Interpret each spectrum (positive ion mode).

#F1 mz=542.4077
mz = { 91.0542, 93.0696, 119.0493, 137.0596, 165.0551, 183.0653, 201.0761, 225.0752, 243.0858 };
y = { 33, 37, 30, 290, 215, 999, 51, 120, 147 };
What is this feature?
Best ion formula, uncertain: C30H56NO7+. This scan alone may not settle the call. (p = 0.69). RT = 5.9 min.
Assigned peaks: 137.0596: C8H9O2+; 165.0551: C9H9O3+; 183.0653: C9H11O4+; 201.0761: C9H13O5+; 225.0752: C11H13O5+; 243.0858: C11H15O6+

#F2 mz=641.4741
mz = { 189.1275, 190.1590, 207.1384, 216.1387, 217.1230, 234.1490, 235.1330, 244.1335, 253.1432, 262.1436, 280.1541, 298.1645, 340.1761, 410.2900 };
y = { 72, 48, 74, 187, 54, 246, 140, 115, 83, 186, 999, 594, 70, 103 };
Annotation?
Best ion formula, uncertain: C35H65N2O8+. (p = 0.67). RT = 5.9 min.
Assigned peaks: 189.1275: C13H17O+; 190.1590: C13H20N+; 207.1384: C13H19O2+; 216.1387: C14H18NO+; 217.1230: C14H17O2+; 234.1490: C14H20NO2+; 235.1330: C14H19O3+; 244.1335: C15H18NO2+; 253.1432: C14H21O4+; 262.1436: C15H20NO3+; 280.1541: C15H22NO4+; 298.1645: C15H24NO5+; 340.1761: C17H26NO6+; 410.2900: C23H40NO5+

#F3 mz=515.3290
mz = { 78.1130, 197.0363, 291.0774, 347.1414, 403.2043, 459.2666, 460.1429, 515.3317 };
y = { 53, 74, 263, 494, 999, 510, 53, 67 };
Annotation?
C31H48O4P+; most likely C31H47O4P as [M+H]+. No structure assigned. (p = 0.84). RT = 5.9 min.
Assigned peaks: 197.0363: C9H10O3P+; 291.0774: C15H16O4P+; 347.1414: C19H24O4P+; 403.2043: C23H32O4P+; 459.2666: C27H40O4P+ (C4H8 lost); 515.3317: precursor

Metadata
Mass spectrometer: Q-Exactive
Sample: run type: blank
Dataset: Corn Time Laps II
Keywords: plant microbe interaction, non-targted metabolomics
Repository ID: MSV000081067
